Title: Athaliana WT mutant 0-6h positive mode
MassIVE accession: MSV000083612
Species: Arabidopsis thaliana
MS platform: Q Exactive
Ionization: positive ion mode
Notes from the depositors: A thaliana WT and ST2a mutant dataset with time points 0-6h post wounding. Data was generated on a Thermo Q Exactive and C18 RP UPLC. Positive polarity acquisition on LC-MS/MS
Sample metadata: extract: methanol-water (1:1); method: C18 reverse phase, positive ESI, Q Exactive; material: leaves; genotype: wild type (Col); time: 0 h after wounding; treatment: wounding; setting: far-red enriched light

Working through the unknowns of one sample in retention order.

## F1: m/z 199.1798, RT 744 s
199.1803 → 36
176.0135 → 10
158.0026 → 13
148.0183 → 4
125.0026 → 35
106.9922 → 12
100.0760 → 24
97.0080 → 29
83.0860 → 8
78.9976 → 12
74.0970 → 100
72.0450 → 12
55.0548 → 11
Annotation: Likely formula C11H22N2O ([M+H]+, ion C11H23N2O+).
Possible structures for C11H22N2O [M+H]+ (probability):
3-cyclohexyl-1,1-diethylurea, CCN(CC)C(=O)NC1CCCCC1: 0.51
other: 0.49
Annotated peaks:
55.0548: C4H7+
72.0450: C3H6NO+
74.0970: C4H12N+
83.0860: C6H11+
100.0760: C5H10NO+
199.1803: precursor

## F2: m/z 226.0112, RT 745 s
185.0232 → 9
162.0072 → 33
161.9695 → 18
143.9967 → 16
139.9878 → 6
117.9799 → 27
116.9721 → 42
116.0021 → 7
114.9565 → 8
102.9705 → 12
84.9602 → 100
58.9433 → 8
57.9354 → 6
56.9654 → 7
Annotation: Likely inorganic or metal-containing ion.

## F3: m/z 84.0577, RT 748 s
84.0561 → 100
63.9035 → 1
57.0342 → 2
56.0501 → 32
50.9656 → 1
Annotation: Small ions: 57.0342 C3H5O+, 56.0501 C3H6N+. No confident formula. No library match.
